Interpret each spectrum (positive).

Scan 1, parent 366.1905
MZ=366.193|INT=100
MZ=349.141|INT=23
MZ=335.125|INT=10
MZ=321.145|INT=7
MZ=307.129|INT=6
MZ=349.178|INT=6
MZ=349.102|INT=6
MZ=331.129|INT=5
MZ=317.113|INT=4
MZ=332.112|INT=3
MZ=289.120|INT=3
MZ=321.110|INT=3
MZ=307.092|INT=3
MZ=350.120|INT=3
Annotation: No confident formula. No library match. RT 167 s.

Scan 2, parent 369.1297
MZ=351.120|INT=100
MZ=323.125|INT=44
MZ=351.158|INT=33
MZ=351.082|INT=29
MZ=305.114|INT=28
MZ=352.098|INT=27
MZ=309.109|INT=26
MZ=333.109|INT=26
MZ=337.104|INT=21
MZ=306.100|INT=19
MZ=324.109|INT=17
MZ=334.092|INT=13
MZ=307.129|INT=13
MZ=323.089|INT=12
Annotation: Mass differences fit CH4O to 337.104, H2O + NH3 to 334.092, CH3NO to 324.109, CH2O2 + H2O to 305.114. No confident formula. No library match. RT 60 s.

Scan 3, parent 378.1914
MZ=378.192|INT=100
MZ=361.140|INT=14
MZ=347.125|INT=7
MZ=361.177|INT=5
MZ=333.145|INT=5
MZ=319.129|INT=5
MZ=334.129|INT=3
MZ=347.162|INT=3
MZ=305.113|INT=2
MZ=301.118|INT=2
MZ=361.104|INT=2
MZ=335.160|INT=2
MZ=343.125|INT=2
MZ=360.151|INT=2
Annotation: No confident formula. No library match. RT 170 s.

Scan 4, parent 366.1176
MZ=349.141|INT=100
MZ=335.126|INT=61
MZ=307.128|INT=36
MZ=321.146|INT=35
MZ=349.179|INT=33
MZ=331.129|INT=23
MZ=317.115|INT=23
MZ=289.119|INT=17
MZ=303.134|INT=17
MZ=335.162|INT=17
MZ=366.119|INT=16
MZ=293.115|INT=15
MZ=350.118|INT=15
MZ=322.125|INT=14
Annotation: No confident formula. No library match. RT 182 s.

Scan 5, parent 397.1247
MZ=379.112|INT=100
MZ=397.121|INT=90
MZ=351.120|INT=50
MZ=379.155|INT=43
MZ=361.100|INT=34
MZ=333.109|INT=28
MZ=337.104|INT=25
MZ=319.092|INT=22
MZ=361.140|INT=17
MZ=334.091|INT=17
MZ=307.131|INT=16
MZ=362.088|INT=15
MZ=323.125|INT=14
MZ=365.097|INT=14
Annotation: Mass differences fit CH2O2 to 351.120, C2H4O2 to 337.104, CH2O2 + H2O to 333.109, C2H2O3 to 323.125. No confident formula. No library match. RT 75 s.

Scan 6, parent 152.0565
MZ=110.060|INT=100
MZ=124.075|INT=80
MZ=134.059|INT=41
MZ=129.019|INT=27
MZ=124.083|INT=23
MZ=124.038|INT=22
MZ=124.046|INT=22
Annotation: By mass alone: 110.060 C6H8NO+. No confident formula. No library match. RT 52 s.

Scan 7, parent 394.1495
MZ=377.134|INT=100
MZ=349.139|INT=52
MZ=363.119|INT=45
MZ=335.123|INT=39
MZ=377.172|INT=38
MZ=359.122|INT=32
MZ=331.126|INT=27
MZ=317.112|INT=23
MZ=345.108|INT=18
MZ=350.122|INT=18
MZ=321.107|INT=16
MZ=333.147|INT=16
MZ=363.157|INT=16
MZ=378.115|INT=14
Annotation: No confident formula. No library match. RT 161 s.

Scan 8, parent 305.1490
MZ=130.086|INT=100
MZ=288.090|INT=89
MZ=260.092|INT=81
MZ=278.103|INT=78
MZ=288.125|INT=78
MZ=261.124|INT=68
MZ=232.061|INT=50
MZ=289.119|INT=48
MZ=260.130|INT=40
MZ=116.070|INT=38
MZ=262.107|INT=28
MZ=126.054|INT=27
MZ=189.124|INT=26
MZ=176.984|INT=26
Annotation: Tentative composition C16H21N2O4+. RT 64 s.

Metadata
Source given for the study: environmental samples
MS platform: Q Exactive
Sample metadata: material: deep seawater dissolved organic matter; setting: California Current Ecosystem, deep water (>500 m)
Study: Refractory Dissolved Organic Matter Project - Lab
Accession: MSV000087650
